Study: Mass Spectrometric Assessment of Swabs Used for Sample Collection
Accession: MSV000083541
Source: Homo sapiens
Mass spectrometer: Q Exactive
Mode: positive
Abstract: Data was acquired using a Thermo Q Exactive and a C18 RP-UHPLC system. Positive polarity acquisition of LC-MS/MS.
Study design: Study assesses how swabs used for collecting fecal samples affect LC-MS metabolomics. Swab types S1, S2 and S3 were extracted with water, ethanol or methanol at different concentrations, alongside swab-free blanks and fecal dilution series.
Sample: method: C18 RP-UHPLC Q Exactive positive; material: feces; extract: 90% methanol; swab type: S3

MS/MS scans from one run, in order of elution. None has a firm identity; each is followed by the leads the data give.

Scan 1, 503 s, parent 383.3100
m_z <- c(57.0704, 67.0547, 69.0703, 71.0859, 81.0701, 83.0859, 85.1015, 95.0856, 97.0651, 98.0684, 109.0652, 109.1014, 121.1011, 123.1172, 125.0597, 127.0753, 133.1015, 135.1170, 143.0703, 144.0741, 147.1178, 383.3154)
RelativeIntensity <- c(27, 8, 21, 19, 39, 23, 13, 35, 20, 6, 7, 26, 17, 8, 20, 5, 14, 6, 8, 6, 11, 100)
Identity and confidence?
Small ions: 143.0703 C7H11O3+, 135.1170 C10H15+, 127.0753 C7H11O2+, 125.0597 C7H9O2+, 123.1172 C9H15+, 109.1014 C8H13+, 109.0652 C7H9O+, 97.0651 C6H9O+, 95.0856 C7H11+, 85.1015 C6H13+, 83.0859 C6H11+, 81.0701 C6H9+, 71.0859 C5H11+, 69.0703 C5H9+, 67.0547 C5H7+, 57.0704 C4H9+.

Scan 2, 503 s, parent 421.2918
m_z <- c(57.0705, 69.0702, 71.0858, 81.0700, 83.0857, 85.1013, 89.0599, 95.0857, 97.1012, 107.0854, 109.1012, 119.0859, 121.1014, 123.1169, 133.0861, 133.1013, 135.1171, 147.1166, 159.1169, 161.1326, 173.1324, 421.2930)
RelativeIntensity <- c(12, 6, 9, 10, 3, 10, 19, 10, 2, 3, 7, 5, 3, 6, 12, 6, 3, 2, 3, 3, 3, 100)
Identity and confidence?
Ion formula probably C23H42NaO5+.
Assigned peaks: 57.0705 = C4H9+ | 69.0702 = C5H9+ | 71.0858 = C5H11+ | 81.0700 = C6H9+ | 83.0857 = C6H11+ | 85.1013 = C6H13+ | 95.0857 = C7H11+ | 97.1012 = C7H13+ | 107.0854 = C8H11+ | 109.1012 = C8H13+ | 119.0859 = C9H11+ | 123.1169 = C9H15+ | 135.1171 = C10H15+ | 147.1166 = C11H15+ | 159.1169 = C12H15+ | 161.1326 = C12H17+ | 173.1324 = C13H17+ | 421.2930 = C23H42NaO5+ precursor

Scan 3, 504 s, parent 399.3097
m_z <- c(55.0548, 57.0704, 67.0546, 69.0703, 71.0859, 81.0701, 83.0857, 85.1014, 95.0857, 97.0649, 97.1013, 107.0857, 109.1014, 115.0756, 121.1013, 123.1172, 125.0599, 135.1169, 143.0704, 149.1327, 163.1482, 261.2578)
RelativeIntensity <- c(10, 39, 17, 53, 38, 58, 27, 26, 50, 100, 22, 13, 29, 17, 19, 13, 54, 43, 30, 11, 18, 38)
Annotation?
Ion formula probably C23H43O5+.
Assigned peaks: 55.0548 = C4H7+ | 57.0704 = C4H9+ | 67.0546 = C5H7+ | 69.0703 = C5H9+ | 71.0859 = C5H11+ | 81.0701 = C6H9+ | 83.0857 = C6H11+ | 85.1014 = C6H13+ | 95.0857 = C7H11+ | 97.0649 = C6H9O+ | 97.1013 = C7H13+ | 107.0857 = C8H11+ | 109.1014 = C8H13+ | 115.0756 = C6H11O2+ | 123.1172 = C9H15+ | 125.0599 = C7H9O2+ | 135.1169 = C10H15+ | 143.0704 = C7H11O3+ | 149.1327 = C11H17+ | 163.1482 = C12H19+ | 261.2578 = C19H33+

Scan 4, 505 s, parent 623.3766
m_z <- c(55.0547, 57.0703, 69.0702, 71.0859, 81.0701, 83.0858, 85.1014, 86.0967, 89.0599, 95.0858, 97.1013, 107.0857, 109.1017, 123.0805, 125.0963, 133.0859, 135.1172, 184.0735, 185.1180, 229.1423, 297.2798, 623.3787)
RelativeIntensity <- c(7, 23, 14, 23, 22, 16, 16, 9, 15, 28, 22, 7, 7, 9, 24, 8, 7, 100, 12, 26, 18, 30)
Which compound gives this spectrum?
Small ions: 135.1172 C10H15+, 123.0805 C8H11O+, 109.1017 C8H13+, 107.0857 C8H11+, 97.1013 C7H13+, 95.0858 C7H11+, 89.0599 C4H9O2+, 86.0967 C5H12N+, 85.1014 C6H13+, 83.0858 C6H11+, 81.0701 C6H9+, 71.0859 C5H11+, 69.0702 C5H9+, 57.0703 C4H9+, 55.0547 C4H7+. Often a marker: 89.0599 (polyethylene glycol unit); isomers are possible.

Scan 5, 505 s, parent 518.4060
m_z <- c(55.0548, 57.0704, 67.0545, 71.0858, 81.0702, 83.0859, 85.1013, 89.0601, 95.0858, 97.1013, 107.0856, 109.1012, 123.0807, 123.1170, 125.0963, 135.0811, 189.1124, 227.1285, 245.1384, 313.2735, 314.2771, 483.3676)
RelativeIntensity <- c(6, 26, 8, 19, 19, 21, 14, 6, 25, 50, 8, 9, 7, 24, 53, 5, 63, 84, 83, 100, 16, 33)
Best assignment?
Ion formula probably C28H56NO7+.
Assigned peaks: 55.0548 = C4H7+ | 57.0704 = C4H9+ | 67.0545 = C5H7+ | 71.0858 = C5H11+ | 81.0702 = C6H9+ | 83.0859 = C6H11+ | 85.1013 = C6H13+ | 95.0858 = C7H11+ | 97.1013 = C7H13+ | 107.0856 = C8H11+ | 109.1012 = C8H13+ | 123.0807 = C8H11O+ | 123.1170 = C9H15+ | 135.0811 = C9H11O+ | 189.1124 = C9H17O4+ | 227.1285 = C12H19O4+ | 245.1384 = C12H21O5+ | 313.2735 = C19H37O3+ | 483.3676 = C28H51O6+

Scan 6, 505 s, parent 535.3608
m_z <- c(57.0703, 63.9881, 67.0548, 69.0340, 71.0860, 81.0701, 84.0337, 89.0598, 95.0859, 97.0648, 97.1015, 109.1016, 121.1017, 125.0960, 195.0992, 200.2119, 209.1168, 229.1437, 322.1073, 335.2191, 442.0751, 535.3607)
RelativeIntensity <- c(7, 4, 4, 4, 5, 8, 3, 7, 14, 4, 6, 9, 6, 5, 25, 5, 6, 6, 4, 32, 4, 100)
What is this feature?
Ion formula probably C29H52NaO7+.
Assigned peaks: 57.0703 = C4H9+ | 67.0548 = C5H7+ | 69.0340 = C4H5O+ | 71.0860 = C5H11+ | 81.0701 = C6H9+ | 95.0859 = C7H11+ | 97.0648 = C6H9O+ | 97.1015 = C7H13+ | 109.1016 = C8H13+ | 195.0992 = C9H16NaO3+ | 209.1168 = C12H17O3+ | 229.1437 = C12H21O4+ | 335.2191 = C18H32NaO4+ | 535.3607 = C29H52NaO7+ precursor

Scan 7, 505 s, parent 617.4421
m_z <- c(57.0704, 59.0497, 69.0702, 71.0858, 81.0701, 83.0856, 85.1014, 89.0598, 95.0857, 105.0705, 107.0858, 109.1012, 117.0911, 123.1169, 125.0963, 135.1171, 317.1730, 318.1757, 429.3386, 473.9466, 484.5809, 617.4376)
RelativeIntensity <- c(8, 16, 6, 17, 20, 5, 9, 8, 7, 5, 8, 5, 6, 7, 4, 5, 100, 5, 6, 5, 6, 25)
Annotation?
Small ions: 123.1169 C9H15+, 117.0911 C6H13O2+, 109.1012 C8H13+, 107.0858 C8H11+, 105.0705 C8H9+, 95.0857 C7H11+, 89.0598 C4H9O2+, 85.1014 C6H13+, 83.0856 C6H11+, 81.0701 C6H9+, 71.0858 C5H11+, 69.0702 C5H9+, 59.0497 C3H7O+, 57.0704 C4H9+.

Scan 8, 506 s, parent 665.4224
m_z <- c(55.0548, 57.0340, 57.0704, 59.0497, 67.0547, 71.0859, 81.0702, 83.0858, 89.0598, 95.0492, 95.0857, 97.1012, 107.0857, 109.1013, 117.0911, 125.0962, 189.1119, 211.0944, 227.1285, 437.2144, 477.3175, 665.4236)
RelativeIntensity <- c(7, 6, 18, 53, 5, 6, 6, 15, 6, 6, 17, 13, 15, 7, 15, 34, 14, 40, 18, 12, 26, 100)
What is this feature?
Ion formula probably C35H62NaO10+.
Assigned peaks: 55.0548 = C4H7+ | 57.0340 = C3H5O+ | 57.0704 = C4H9+ | 59.0497 = C3H7O+ | 67.0547 = C5H7+ | 71.0859 = C5H11+ | 81.0702 = C6H9+ | 83.0858 = C6H11+ | 95.0492 = C6H7O+ | 95.0857 = C7H11+ | 97.1012 = C7H13+ | 107.0857 = C8H11+ | 109.1013 = C8H13+ | 117.0911 = C6H13O2+ | 189.1119 = C9H17O4+ | 211.0944 = C9H16NaO4+ | 227.1285 = C12H19O4+ | 437.2144 = C21H34NaO8+ | 477.3175 = C26H46NaO6+ | 665.4236 = C35H62NaO10+ precursor

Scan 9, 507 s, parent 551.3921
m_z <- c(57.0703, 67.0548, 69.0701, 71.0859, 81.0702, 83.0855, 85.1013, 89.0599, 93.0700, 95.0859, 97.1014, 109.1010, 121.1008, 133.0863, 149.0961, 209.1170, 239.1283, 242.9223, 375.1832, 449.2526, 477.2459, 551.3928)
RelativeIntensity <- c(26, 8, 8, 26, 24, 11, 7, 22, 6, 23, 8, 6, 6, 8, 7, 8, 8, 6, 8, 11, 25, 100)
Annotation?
Small ions: 149.0961 C10H13O+, 109.1010 C8H13+, 97.1014 C7H13+, 95.0859 C7H11+, 93.0700 C7H9+, 89.0599 C4H9O2+, 85.1013 C6H13+, 83.0855 C6H11+, 81.0702 C6H9+, 71.0859 C5H11+, 69.0701 C5H9+, 67.0548 C5H7+, 57.0703 C4H9+. Often a marker: 89.0599 (polyethylene glycol unit); isomers are possible.

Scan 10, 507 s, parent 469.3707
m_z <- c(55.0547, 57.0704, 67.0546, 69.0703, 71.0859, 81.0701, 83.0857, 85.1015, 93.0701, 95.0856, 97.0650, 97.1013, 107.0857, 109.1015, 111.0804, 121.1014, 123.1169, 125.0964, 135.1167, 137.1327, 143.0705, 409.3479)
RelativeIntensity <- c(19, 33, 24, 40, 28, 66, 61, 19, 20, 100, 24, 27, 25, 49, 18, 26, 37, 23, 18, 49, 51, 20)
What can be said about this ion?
Tentative formulas, best first: C28H53O3S+ 0.40. Small ions: 143.0705 C7H11O3+, 137.1327 C10H17+, 135.1167 C10H15+, 123.1169 C9H15+, 111.0804 C7H11O+, 109.1015 C8H13+, 107.0857 C8H11+, 97.1013 C7H13+, 97.0650 C6H9O+, 95.0856 C7H11+, 93.0701 C7H9+, 85.1015 C6H13+, 83.0857 C6H11+, 81.0701 C6H9+, 71.0859 C5H11+, 69.0703 C5H9+, 67.0546 C5H7+, 57.0704 C4H9+, 55.0547 C4H7+.

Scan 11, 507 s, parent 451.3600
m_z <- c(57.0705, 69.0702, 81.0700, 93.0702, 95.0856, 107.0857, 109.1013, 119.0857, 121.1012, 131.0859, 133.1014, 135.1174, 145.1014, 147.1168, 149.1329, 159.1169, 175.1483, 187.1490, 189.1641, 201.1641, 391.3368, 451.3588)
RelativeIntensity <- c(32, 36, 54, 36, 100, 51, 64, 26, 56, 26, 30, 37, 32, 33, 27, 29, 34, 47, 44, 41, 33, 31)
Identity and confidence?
Tentative formulas, best first: C28H51O2S+ 0.13. Small ions: 159.1169 C12H15+, 149.1329 C11H17+, 147.1168 C11H15+, 145.1014 C11H13+, 135.1174 C10H15+, 131.0859 C10H11+, 119.0857 C9H11+, 109.1013 C8H13+, 107.0857 C8H11+, 95.0856 C7H11+, 93.0702 C7H9+, 81.0700 C6H9+, 69.0702 C5H9+, 57.0705 C4H9+.

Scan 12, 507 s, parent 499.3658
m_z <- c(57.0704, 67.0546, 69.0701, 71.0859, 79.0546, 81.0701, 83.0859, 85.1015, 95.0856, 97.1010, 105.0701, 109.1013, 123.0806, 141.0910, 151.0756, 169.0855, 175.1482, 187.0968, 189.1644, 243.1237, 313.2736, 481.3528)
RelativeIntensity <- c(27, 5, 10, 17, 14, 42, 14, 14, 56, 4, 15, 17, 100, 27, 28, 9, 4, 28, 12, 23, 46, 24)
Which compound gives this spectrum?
Ion formula probably C28H51O7+.
Assigned peaks: 57.0704 = C4H9+ | 67.0546 = C5H7+ | 69.0701 = C5H9+ | 71.0859 = C5H11+ | 79.0546 = C6H7+ | 81.0701 = C6H9+ | 83.0859 = C6H11+ | 85.1015 = C6H13+ | 95.0856 = C7H11+ | 97.1010 = C7H13+ | 105.0701 = C8H9+ | 109.1013 = C8H13+ | 123.0806 = C8H11O+ | 141.0910 = C8H13O2+ | 151.0756 = C9H11O2+ | 169.0855 = C9H13O3+ | 175.1482 = C13H19+ | 187.0968 = C9H15O4+ | 189.1644 = C14H21+ | 243.1237 = C12H19O5+ | 313.2736 = C19H37O3+ | 481.3528 = C28H49O6+

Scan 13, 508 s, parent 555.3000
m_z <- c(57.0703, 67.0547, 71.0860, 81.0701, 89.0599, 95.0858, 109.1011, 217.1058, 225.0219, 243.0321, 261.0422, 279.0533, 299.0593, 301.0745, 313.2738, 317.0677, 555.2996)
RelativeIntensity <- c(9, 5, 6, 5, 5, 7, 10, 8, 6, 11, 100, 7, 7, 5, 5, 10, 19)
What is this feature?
Small ions: 109.1011 C8H13+, 95.0858 C7H11+, 89.0599 C4H9O2+, 81.0701 C6H9+, 71.0860 C5H11+, 67.0547 C5H7+, 57.0703 C4H9+.

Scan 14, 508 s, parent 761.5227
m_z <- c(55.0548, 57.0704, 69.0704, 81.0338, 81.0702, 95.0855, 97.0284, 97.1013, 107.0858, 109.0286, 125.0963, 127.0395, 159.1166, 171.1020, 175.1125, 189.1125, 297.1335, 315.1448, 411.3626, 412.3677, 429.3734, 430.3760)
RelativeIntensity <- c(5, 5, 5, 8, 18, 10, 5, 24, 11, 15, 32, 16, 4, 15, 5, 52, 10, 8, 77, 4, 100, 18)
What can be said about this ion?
Ion formula probably C44H73O10+.
Assigned peaks: 55.0548 = C4H7+ | 57.0704 = C4H9+ | 69.0704 = C5H9+ | 81.0338 = C5H5O+ | 81.0702 = C6H9+ | 95.0855 = C7H11+ | 97.0284 = C5H5O2+ | 97.1013 = C7H13+ | 107.0858 = C8H11+ | 109.0286 = C6H5O2+ | 127.0395 = C6H7O3+ | 159.1166 = C12H15+ | 171.1020 = C9H15O3+ | 175.1125 = C12H15O+ | 189.1125 = C9H17O4+ | 297.1335 = C15H21O6+ | 315.1448 = C15H23O7+ | 411.3626 = C29H47O+ | 429.3734 = C29H49O2+

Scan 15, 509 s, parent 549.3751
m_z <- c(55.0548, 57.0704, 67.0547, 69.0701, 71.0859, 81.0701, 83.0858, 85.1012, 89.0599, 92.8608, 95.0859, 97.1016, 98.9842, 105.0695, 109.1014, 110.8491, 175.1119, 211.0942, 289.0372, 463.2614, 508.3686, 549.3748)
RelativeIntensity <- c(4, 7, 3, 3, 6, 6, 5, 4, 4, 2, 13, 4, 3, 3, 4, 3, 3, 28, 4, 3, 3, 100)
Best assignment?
Tentative formulas, best first: C30H54NaO7+ 0.19. Small ions: 109.1014 C8H13+, 105.0695 C8H9+, 97.1016 C7H13+, 95.0859 C7H11+, 89.0599 C4H9O2+, 85.1012 C6H13+, 83.0858 C6H11+, 81.0701 C6H9+, 71.0859 C5H11+, 69.0701 C5H9+, 67.0547 C5H7+, 57.0704 C4H9+, 55.0548 C4H7+.

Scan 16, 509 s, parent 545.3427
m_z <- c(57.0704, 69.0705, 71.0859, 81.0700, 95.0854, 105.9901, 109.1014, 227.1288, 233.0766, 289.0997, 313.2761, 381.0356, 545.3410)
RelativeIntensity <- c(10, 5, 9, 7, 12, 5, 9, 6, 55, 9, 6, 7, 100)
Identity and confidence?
Small ions: 109.1014 C8H13+, 95.0854 C7H11+, 81.0700 C6H9+, 71.0859 C5H11+, 69.0705 C5H9+, 57.0704 C4H9+.

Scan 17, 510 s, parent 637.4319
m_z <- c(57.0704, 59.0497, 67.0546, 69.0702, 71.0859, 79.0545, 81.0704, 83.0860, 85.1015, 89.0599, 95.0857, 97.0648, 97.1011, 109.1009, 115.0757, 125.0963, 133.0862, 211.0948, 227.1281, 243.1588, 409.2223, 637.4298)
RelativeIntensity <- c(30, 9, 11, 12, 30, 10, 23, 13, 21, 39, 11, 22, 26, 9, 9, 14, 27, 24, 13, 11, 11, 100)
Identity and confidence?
Tentative formulas, best first: C36H61O9+ 0.60. If C36H61O9+: assigned ions: 409.2223 C22H33O7+, 243.1588 C13H23O4+, 227.1281 C12H19O4+, 115.0757 C6H11O2+, 109.1009 C8H13+, 97.1011 C7H13+, 97.0648 C6H9O+, 95.0857 C7H11+, 85.1015 C6H13+, 83.0860 C6H11+, 81.0704 C6H9+, 79.0545 C6H7+, 71.0859 C5H11+, 69.0702 C5H9+, 67.0546 C5H7+, 59.0497 C3H7O+, 57.0704 C4H9+.

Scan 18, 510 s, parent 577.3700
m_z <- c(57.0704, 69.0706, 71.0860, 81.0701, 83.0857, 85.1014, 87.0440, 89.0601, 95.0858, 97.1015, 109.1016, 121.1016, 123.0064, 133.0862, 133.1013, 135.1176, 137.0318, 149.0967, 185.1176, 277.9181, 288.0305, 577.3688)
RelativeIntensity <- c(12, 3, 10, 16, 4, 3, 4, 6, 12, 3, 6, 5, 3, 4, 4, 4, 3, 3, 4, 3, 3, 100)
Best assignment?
Tentative formulas, best first: C28H53N2O10+ 0.13. Small ions: 149.0967 C10H13O+, 135.1176 C10H15+, 109.1016 C8H13+, 97.1015 C7H13+, 95.0858 C7H11+, 89.0601 C4H9O2+, 87.0440 C4H7O2+, 85.1014 C6H13+, 83.0857 C6H11+, 81.0701 C6H9+, 71.0860 C5H11+, 69.0706 C5H9+, 57.0704 C4H9+. Often a marker: 89.0601 (polyethylene glycol unit); isomers are possible.

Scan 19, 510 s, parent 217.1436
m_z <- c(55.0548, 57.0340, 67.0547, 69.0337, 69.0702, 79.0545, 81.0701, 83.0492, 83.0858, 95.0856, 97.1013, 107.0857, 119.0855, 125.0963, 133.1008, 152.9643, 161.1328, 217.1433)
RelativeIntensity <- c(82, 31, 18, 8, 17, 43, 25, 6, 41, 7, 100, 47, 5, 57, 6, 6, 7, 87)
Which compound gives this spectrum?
A weak lead: MG 8:0;O, C11H22O5, [M+H-H2O]+.
Assigned peaks: 55.0548 = C4H7+ | 57.0340 = C3H5O+ | 67.0547 = C5H7+ | 69.0337 = C4H5O+ | 69.0702 = C5H9+ | 79.0545 = C6H7+ | 81.0701 = C6H9+ | 83.0492 = C5H7O+ | 83.0858 = C6H11+ | 95.0856 = C7H11+ | 97.1013 = C7H13+ | 107.0857 = C8H11+ | 119.0855 = C9H11+ | 217.1433 = C11H21O4+ precursor

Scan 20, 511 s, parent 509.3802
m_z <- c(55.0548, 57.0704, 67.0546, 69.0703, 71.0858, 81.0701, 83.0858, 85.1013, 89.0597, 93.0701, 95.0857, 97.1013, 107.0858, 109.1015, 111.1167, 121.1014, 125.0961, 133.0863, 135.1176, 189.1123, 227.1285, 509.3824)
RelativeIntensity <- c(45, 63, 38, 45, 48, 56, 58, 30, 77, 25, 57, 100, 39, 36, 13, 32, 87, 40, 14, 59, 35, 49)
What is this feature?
Ion formula probably C30H53O6+.
Assigned peaks: 55.0548 = C4H7+ | 57.0704 = C4H9+ | 67.0546 = C5H7+ | 69.0703 = C5H9+ | 71.0858 = C5H11+ | 81.0701 = C6H9+ | 83.0858 = C6H11+ | 85.1013 = C6H13+ | 93.0701 = C7H9+ | 95.0857 = C7H11+ | 97.1013 = C7H13+ | 107.0858 = C8H11+ | 109.1015 = C8H13+ | 111.1167 = C8H15+ | 135.1176 = C10H15+ | 189.1123 = C9H17O4+ | 227.1285 = C12H19O4+ | 509.3824 = C30H53O6+ precursor

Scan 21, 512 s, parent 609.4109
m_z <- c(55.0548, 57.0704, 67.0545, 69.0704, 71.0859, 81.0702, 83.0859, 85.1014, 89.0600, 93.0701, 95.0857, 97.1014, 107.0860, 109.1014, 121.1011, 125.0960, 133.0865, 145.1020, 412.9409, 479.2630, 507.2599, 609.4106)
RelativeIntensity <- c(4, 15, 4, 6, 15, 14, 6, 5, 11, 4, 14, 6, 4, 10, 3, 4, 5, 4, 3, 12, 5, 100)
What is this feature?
Tentative formulas, best first: C33H57N2O8+ 0.41. Small ions: 145.1020 C11H13+, 109.1014 C8H13+, 107.0860 C8H11+, 97.1014 C7H13+, 95.0857 C7H11+, 93.0701 C7H9+, 89.0600 C4H9O2+, 85.1014 C6H13+, 83.0859 C6H11+, 81.0702 C6H9+, 71.0859 C5H11+, 69.0704 C5H9+, 67.0545 C5H7+, 57.0704 C4H9+, 55.0548 C4H7+. Often a marker: 89.0600 (polyethylene glycol unit); isomers are possible.

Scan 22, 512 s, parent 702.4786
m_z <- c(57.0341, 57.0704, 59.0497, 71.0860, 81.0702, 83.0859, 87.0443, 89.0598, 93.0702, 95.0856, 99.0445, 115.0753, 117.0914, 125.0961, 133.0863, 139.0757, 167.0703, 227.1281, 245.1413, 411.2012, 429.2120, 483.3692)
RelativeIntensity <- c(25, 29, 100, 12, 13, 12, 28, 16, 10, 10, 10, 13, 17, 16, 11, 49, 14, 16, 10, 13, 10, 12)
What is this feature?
Tentative formulas, best first: C37H68NO11+ 0.75. Top candidate: [M+NH4]+ of C37H64O11. If C37H68NO11+: fragments: 483.3692 C28H51O6+, 429.2120 C21H33O9+, 227.1281 C12H19O4+, 167.0703 C9H11O3+, 139.0757 C8H11O2+, 117.0914 C6H13O2+, 115.0753 C6H11O2+, 99.0445 C5H7O2+, 95.0856 C7H11+, 93.0702 C7H9+, 87.0443 C4H7O2+, 83.0859 C6H11+, 81.0702 C6H9+, 71.0860 C5H11+, 59.0497 C3H7O+, 57.0704 C4H9+, 57.0341 C3H5O+.
